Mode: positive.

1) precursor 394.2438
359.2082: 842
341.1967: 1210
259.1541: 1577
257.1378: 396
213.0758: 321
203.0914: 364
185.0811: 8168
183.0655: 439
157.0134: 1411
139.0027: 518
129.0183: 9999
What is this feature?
Fragments with one fitting formula: 157.0134 C6H5O5+, 129.0183 C5H5O4+. No confident formula. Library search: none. Retention time: 9.4 min.

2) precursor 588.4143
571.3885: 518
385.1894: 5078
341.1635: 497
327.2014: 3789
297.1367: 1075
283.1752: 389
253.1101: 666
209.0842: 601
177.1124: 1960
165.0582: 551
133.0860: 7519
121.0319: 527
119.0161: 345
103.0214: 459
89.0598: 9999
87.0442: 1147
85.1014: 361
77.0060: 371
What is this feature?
Fragments with one fitting formula: 133.0860 C6H13O3+, 89.0598 C4H9O2+, 87.0442 C4H7O2+. No confident formula. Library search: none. Retention time: 9.4 min.

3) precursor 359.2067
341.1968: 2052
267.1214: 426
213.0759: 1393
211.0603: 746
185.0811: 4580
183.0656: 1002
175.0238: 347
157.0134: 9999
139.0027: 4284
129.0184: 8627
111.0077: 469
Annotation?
Fragments with one fitting formula: 157.0134 C6H5O5+, 129.0184 C5H5O4+. No confident formula. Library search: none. Retention time: 9.4 min.

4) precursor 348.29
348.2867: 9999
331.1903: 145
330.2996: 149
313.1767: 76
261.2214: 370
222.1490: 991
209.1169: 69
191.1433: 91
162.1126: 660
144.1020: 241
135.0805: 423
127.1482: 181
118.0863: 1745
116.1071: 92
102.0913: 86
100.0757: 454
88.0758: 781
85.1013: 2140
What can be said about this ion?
Fragments with one fitting formula: 144.1020 C7H14NO2+, 135.0805 C9H11O+, 127.1482 C9H19+, 118.0863 C5H12NO2+, 100.0757 C5H10NO+, 88.0758 C4H10NO+, 85.1013 C6H13+. No confident formula. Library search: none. Retention time: 9.4 min.

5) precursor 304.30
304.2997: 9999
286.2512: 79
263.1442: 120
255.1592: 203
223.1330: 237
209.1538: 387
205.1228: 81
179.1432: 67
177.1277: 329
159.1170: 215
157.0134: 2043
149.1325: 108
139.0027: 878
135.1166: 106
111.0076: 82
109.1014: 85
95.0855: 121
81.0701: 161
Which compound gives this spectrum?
Fragments with one fitting formula: 149.1325 C11H17+, 135.1166 C10H15+, 95.0855 C7H11+, 81.0701 C6H9+. No confident formula. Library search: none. Retention time: 9.3 min.

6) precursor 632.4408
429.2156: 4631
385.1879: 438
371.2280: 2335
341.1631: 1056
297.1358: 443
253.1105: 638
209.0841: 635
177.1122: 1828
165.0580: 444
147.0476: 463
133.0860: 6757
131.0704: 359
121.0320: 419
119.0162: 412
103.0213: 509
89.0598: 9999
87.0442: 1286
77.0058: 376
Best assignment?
Fragments with one fitting formula: 133.0860 C6H13O3+, 89.0598 C4H9O2+, 87.0442 C4H7O2+. No confident formula. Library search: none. Retention time: 9.4 min.

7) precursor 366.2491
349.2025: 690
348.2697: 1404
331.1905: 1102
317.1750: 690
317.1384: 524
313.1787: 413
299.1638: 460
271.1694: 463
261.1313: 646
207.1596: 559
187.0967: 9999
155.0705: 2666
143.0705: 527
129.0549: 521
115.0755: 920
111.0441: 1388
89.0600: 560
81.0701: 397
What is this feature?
Fragments with one fitting formula: 155.0705 C8H11O3+, 143.0705 C7H11O3+, 129.0549 C6H9O3+, 115.0755 C6H11O2+, 111.0441 C6H7O2+, 89.0600 C4H9O2+. No confident formula. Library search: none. Retention time: 9.3 min.

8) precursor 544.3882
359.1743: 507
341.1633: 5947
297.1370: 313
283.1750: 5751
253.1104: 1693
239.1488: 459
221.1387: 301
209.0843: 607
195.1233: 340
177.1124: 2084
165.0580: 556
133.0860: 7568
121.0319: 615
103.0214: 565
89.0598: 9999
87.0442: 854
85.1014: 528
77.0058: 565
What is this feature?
Fragments with one fitting formula: 133.0860 C6H13O3+, 89.0598 C4H9O2+, 87.0442 C4H7O2+, 85.1014 C6H13+. No confident formula. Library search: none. Retention time: 9.3 min.

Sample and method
Study organism: Coral reef
Preparation in this study: Solid-phase extraction of dissolved organic matter from seawater incubations; LC-MS/MS on Q Exactive; feature-based molecular networking with MZmine2.
Material: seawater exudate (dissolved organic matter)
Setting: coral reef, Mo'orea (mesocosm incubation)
Study: IIN - Coral Reef Metabolites Moorea
Repository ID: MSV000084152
